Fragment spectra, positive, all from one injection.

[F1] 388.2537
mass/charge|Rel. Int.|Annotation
89.0596|100|C4H9O2+ (*CCOCCO)
133.0857|68|
371.2268|27|C16H35O9+ (NH3 lost)
370.1777|23|
177.1118|21|C8H17O4+ (*CCOCCOCCOCCO)
353.1224|13|
335.1114|11|
79.0542|8|C6H7+
307.1166|7|
289.1059|7|
87.0440|6|C4H7O2+
317.1010|5|
261.1112|4|
371.1323|4|
325.1274|4|
335.1481|4|
352.1695|4|
317.1375|3|
283.1741|3|
271.0956|3|
105.0696|3|
353.1596|3|
221.1381|3|
289.1420|3|
243.1008|3|
247.0958|3|
327.2007|3|
353.0846|3|
Interpretation: [M+NH4]+ of C16H34O9, probably Octaethylene glycol, OCCOCCOCCOCCOCCOCCOCCOCCO. Likely class: Organooxygen compounds. Elutes at 3.3 min.
Possible structures for C16H34O9 [M+NH4]+ (probability): Octaethylene glycol, OCCOCCOCCOCCOCCOCCOCCOCCO, p=87%; other, p=13%

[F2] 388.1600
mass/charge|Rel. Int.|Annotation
89.0596|100|C4H9O2+
133.0856|68|
371.2268|26|
177.1118|22|C8H17O4+
353.1253|13|
335.1137|9|
307.1185|8|
289.1077|6|C16H17O5+ (CH9NO4 lost)
87.0439|5|C4H7O2+
317.1032|5|
335.1500|5|
371.1323|5|C17H23O9+ (NH3 lost)
370.1777|5|
325.1295|4|
261.1127|4|C15H17O4+ (C2H9NO5 lost)
317.1396|3|
283.1739|3|
353.0866|3|
243.1010|3|
221.1390|3|
271.0973|3|
327.2001|3|
353.1602|3|
247.0957|3|
279.1234|2|
307.0818|2|
201.0904|2|
245.1165|2|
Interpretation: Likely formula C17H22O9 ([M+NH4]+, ion C17H26NO9+). Elutes at 3.4 min.

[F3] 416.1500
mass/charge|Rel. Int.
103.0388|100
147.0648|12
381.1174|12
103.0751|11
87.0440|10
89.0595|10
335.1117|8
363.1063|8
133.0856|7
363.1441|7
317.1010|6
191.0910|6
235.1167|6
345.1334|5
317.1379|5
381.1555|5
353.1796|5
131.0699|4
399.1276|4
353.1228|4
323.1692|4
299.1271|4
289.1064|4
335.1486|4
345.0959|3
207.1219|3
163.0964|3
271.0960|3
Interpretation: Ranked ion formulas (unconfirmed): C20H27NNaO5S+ (83% of fragment height). Low-mass fragments fit 103.0751 C5H11O2+, 103.0388 C4H7O3+, 89.0595 C4H9O2+, 87.0440 C4H7O2+. Elutes at 3.4 min.

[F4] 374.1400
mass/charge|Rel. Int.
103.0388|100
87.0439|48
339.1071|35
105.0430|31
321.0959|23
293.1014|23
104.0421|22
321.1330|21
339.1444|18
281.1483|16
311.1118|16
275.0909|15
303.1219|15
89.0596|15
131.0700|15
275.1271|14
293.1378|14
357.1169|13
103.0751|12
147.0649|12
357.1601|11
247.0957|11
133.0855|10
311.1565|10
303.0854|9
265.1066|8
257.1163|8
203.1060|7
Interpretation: Probably not a sample metabolite as such: calcium adduct ion, CaC16H29NO4Cl+. This scan alone may not settle the call. Elutes at 3.4 min.

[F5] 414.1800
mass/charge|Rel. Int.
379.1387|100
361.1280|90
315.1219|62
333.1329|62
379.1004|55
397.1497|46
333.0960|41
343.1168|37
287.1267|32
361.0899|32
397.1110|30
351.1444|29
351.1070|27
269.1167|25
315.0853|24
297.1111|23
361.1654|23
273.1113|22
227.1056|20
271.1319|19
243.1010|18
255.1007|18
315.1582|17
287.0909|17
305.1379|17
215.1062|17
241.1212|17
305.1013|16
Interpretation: Reads as metal adduct ion. Elutes at 3.4 min.

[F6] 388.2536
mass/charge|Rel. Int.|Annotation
89.0596|100|C4H9O2+ (*CCOCCO)
133.0856|71|
371.2267|28|C16H35O9+ (NH3 lost)
177.1118|22|C8H17O4+ (*CCOCCOCCOCCO)
353.1248|12|
335.1136|11|
307.1181|8|
289.1076|7|
87.0440|5|C4H7O2+
317.1027|5|
325.1291|5|
371.1327|4|
335.1499|4|
370.1783|4|
261.1128|4|
283.1740|3|
327.2007|3|
353.1605|3|
317.1393|3|
221.1379|3|
271.0972|3|
247.0958|3|
289.1432|3|
243.1011|3|
279.1234|2|
293.1026|2|
271.1334|2|
245.1165|2|
Interpretation: [M+NH4]+ of C16H34O9, probably Octaethylene glycol, OCCOCCOCCOCCOCCOCCOCCOCCO. Likely class: Organooxygen compounds. Elutes at 3.4 min.
Possible structures for C16H34O9 [M+NH4]+ (probability): Octaethylene glycol, OCCOCCOCCOCCOCCOCCOCCOCCO, p=88%; other, p=12%

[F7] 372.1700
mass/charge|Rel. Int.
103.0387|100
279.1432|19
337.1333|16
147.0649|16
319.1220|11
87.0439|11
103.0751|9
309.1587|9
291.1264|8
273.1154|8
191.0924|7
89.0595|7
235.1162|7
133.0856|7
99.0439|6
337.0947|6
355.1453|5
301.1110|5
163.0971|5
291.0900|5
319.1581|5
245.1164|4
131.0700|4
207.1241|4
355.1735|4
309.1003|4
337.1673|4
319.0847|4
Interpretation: Reads as metal adduct ion. This scan alone may not settle the call. Elutes at 3.4 min.

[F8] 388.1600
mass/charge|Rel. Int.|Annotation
89.0595|100|C4H9O2+
133.0856|70|
371.2267|29|
177.1117|22|C8H17O4+
353.1237|9|C17H21O8+ (H2O + NH3 lost)
335.1127|7|C17H19O7+ (2 H2O + NH3 lost)
307.1175|6|C16H19O6+ (CH7NO3 lost)
87.0439|5|C4H7O2+
289.1070|5|C16H17O5+ (CH9NO4 lost)
335.1493|4|
283.1740|4|
325.1286|3|
327.2001|3|
371.1317|3|
317.1022|3|
317.1386|3|
221.1375|3|
261.1122|3|
353.1600|3|
271.0966|2|
131.0701|2|
243.1008|2|
370.1769|2|
Interpretation: Likely formula C17H22O9 ([M+NH4]+, ion C17H26NO9+). Elutes at 3.5 min.

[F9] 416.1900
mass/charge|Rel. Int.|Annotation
103.0387|100|C4H7O3+
147.0648|12|C6H11O4+
381.1170|12|
103.0751|11|C5H11O2+
87.0439|10|C4H7O2+
89.0595|9|C4H9O2+
363.1064|9|
335.1115|8|C17H19O7+ (C2H11NO2 lost)
133.0856|8|
363.1439|7|C19H23O7+ (2 H2O + NH3 lost)
381.1552|6|C19H25O8+ (H2O + NH3 lost)
317.1010|6|C17H17O6+ (C2H13NO3 lost)
345.1332|6|C19H21O6+ (H9NO3 lost)
191.0908|6|C8H15O5+
235.1167|6|C10H19O6+ (C9H11NO3 lost)
317.1379|6|C18H21O5+ (CH9NO4 lost)
353.1226|5|C17H21O8+ (C2H9NO lost)
353.1800|5|
131.0700|5|C6H11O3+
289.1065|5|C16H17O5+ (C3H13NO4 lost)
323.1695|4|C14H27O8+ (C5H3NO lost)
335.1485|4|C18H23O6+ (CH7NO3 lost)
399.1275|4|
163.0962|4|
299.1269|4|
345.0960|4|
207.1223|3|
271.0961|3|
Interpretation: Ion formula probably C19H30NO9+. Elutes at 3.5 min.

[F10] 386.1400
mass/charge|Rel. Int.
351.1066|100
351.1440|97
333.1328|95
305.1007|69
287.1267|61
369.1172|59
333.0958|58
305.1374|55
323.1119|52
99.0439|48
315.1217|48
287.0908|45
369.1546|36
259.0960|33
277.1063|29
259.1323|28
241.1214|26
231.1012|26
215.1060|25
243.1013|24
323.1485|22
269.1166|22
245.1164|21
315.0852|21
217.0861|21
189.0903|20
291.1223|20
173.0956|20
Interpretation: Low-mass fragments fit 99.0439 C5H7O2+. Elutes at 3.5 min.

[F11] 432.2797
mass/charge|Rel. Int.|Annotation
89.0596|100|C4H9O2+ (*CCOCCO)
133.0856|69|
177.1118|20|C8H17O4+ (*CCOCCOCCOCCO)
415.2529|19|C18H39O10+ (NH3 lost)
379.1382|9|
87.0440|7|C4H7O2+
397.1488|7|
333.1326|6|
351.1064|6|
361.1279|5|
351.1431|5|
379.1001|5|
397.1107|5|
315.1217|4|
333.0959|4|
221.1376|3|
305.1008|3|
343.1171|3|
287.1270|3|
369.1154|3|
305.1380|3|
231.1007|2|
273.1117|2|
327.2000|2|
291.1219|2|
131.0700|2|
95.0490|2|
361.0901|2|
Interpretation: [M+NH4]+ of C18H38O10, probably Nonaethylene glycol, OCCOCCOCCOCCOCCOCCOCCOCCOCCO. Likely class: Organooxygen compounds. Elutes at 3.5 min.
Possible structures for C18H38O10 [M+NH4]+ (probability): Nonaethylene glycol, OCCOCCOCCOCCOCCOCCOCCOCCOCCO, p=84%; other, p=16%

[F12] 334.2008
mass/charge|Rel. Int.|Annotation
334.2004|100|precursor
299.1111|8|
281.1011|8|
253.1063|7|
281.1371|5|
316.1905|5|C19H26NO3+ (H2O lost)
235.0959|4|C13H15O4+ (C6H13N lost)
263.1270|4|C15H19O4+ (C4H9N lost)
271.1167|4|
263.0907|3|
207.1010|3|C12H15O3+ (C7H13NO lost)
299.1469|3|
316.1217|3|
316.1548|3|
95.0490|2|C6H7O+
109.0644|2|C7H9O+
317.1197|2|
189.0906|2|C12H13O2+ (C7H15NO2 lost)
193.0852|2|C11H13O3+ (C8H15NO lost)
99.0439|2|C5H7O2+
151.0752|2|C9H11O2+ (C10H17NO2 lost)
153.0905|2|C9H13O2+ (C10H15NO2 lost)
239.0908|2|
165.0907|2|C10H13O2+ (C9H15NO2 lost)
225.1119|2|C12H17O4+ (C7H11N lost)
161.0961|2|C11H13O+ (C8H15NO3 lost)
123.0801|2|C8H11O+
217.0856|2|C13H13O3+ (C6H15NO lost)
Interpretation: Likely formula C19H27NO4 ([M+H]+, ion C19H28NO4+). Elutes at 3.5 min.
Possible structures for C19H27NO4 [M+H]+ (probability): Drotebanol, COc1ccc2c(c1OC)C13CCN(C)C(C2)C1(O)CCC(O)C3, p=9%; C=C1CC(O)C2C(OC(=O)C2N2CCCCC2)C2C(C)C(=O)CC12, p=4%; other, p=87%

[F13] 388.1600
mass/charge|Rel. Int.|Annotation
89.0596|100|C4H9O2+
133.0856|79|
371.2266|30|
353.1256|29|
177.1124|24|C8H17O4+
335.1142|23|
307.1190|20|
289.1083|15|
335.1508|13|
371.1363|11|
317.1035|11|
325.1300|11|
261.1132|11|
353.1614|9|
317.1402|9|
289.1444|8|
243.1014|7|C15H15O3+ (C2H11NO6 lost)
247.0961|6|C14H15O4+ (C3H11NO5 lost)
87.0440|6|C4H7O2+
271.1336|6|
279.1240|5|
245.1167|5|C15H17O3+ (C2H9NO6 lost)
293.1032|5|
370.1773|5|
173.0958|5|C12H13O+
271.0980|5|
265.1082|5|
201.0903|5|C13H13O2+ (C4H13NO7 lost)
Interpretation: Likely formula C17H22O9 ([M+NH4]+, ion C17H26NO9+). Likely class: Prenol lipids. This scan alone may not settle the call. Elutes at 3.6 min.

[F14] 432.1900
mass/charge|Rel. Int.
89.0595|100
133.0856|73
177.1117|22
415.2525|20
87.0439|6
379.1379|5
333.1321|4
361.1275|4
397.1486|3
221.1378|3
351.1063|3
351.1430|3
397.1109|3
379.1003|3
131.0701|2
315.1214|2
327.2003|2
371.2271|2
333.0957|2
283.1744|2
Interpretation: Low-mass fragments fit 89.0595 C4H9O2+, 87.0439 C4H7O2+. Elutes at 3.6 min.

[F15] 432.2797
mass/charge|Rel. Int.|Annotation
89.0595|100|C4H9O2+ (*CCOCCO)
133.0856|70|
177.1118|22|C8H17O4+ (*CCOCCOCCOCCO)
415.2526|21|C18H39O10+ (NH3 lost)
87.0439|6|C4H7O2+
379.1379|5|
397.1481|4|
361.1276|4|
333.1324|3|
221.1377|3|
351.1435|3|
397.1101|3|
315.1216|3|
351.1057|3|
371.2259|2|
287.1267|2|
131.0700|2|
Interpretation: [M+NH4]+ of C18H38O10, probably Nonaethylene glycol, OCCOCCOCCOCCOCCOCCOCCOCCOCCO. Likely class: Organooxygen compounds. Elutes at 3.6 min.
Possible structures for C18H38O10 [M+NH4]+ (probability): Nonaethylene glycol, OCCOCCOCCOCCOCCOCCOCCOCCOCCO, p=86%; other, p=14%

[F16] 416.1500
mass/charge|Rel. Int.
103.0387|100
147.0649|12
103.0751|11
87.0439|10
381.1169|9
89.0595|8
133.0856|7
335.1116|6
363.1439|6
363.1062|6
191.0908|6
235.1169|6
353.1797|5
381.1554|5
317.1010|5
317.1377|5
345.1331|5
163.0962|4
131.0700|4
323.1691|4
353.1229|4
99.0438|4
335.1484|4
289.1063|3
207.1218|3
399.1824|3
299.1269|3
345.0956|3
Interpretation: Ranked ion formulas (unconfirmed): C20H27NNaO5S+ (87% of fragment height). Low-mass fragments fit 147.0649 C6H11O4+, 103.0751 C5H11O2+, 103.0387 C4H7O3+, 89.0595 C4H9O2+, 87.0439 C4H7O2+. Elutes at 3.6 min.

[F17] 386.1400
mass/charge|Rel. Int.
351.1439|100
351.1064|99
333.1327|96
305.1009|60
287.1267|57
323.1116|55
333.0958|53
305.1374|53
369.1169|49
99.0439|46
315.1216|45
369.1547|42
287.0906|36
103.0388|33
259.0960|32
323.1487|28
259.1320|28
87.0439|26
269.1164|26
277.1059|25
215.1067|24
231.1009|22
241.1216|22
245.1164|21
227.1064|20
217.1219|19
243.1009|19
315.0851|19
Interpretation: Low-mass fragments fit 103.0388 C4H7O3+, 99.0439 C5H7O2+, 87.0439 C4H7O2+. Elutes at 3.6 min.

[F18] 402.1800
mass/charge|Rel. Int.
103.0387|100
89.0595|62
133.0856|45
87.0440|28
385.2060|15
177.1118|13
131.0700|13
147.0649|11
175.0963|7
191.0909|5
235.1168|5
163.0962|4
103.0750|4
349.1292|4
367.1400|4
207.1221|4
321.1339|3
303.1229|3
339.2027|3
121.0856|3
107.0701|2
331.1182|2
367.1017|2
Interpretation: Reads as metal adduct ion. This scan alone may not settle the call. Elutes at 3.6 min.

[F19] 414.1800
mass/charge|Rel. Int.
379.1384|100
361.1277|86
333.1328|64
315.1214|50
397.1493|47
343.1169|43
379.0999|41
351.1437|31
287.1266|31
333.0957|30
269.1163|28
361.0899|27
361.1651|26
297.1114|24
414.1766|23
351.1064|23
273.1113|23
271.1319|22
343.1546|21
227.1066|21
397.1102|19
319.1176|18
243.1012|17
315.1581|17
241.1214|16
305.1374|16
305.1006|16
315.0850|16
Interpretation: Reads as metal adduct ion. Elutes at 3.6 min.
